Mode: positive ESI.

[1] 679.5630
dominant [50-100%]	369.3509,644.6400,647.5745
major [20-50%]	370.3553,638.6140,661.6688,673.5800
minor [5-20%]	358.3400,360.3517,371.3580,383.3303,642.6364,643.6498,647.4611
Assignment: Best ion formula, uncertain: C45H75O4+. Retention 9.3 min.

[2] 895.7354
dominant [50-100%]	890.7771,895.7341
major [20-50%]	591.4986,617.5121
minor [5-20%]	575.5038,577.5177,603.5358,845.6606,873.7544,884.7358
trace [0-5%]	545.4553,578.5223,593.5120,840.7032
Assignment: Best ion formula, uncertain: C55H100NaO7+. This ion alone may not settle the call. Retention 9.7 min.

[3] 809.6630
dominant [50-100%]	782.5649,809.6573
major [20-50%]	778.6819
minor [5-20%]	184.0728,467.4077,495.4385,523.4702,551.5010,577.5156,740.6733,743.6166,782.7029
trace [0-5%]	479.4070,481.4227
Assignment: Composition C50H90NaO6+; not identified further. This ion alone may not settle the call. Retention 9.8 min.

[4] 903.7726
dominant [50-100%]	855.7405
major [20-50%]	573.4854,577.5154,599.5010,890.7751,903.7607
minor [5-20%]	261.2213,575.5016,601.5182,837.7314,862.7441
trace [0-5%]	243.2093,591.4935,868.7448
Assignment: Best ion formula, uncertain: C55H103N2O7+. This ion alone may not settle the call. Retention 9.3 min.

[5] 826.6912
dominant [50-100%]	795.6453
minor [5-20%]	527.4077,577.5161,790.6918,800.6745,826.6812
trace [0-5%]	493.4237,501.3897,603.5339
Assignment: Best ion formula, uncertain: C52H92NO6+. Retention 9.7 min.
Annotated peaks: 527.4077 = C34H55O4+; 577.5161 = C37H69O4+; 795.6453 = C51H87O6+; 800.6745 = C50H90NO6+; 826.6812 = C52H92NO6+ precursor

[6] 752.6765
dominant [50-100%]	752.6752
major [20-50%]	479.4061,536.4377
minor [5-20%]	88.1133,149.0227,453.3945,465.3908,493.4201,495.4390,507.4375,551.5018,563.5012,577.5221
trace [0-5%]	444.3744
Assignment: Composition C46H90NO6+; not identified further. Likely class: Glycerolipids. Retention 9.8 min.
Annotated peaks: 149.0227 = C8H5O3+; 453.3945 = C28H53O4+; 465.3908 = C29H53O4+; 479.4061 = C30H55O4+; 495.4390 = C31H59O4+; 507.4375 = C32H59O4+; 551.5018 = C35H67O4+; 563.5012 = C36H67O4+; 577.5221 = C37H69O4+; 752.6752 = C46H90NO6+ precursor

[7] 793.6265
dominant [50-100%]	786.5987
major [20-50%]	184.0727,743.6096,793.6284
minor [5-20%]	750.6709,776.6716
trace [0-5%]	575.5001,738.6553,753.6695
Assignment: Best ion formula, uncertain: C49H86NaO6+. This ion alone may not settle the call. Some main peaks are unassigned, so the spectrum may be mixed. Retention 9.6 min.

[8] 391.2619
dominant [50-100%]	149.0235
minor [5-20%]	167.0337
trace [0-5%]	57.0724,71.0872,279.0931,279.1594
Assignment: Ranked ion formulas (unconfirmed): C19H39N2O4S+, score 0.25. Retention 9.5 min.

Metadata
Study design: Human plasma lipidomics after dietary interventions: a saturated versus monounsaturated fat diet for 4 weeks, or overfeeding for 2 weeks. Runs are mostly individual plasma samples plus reference pooled samples.
Run details: run type: pooled QC
Study: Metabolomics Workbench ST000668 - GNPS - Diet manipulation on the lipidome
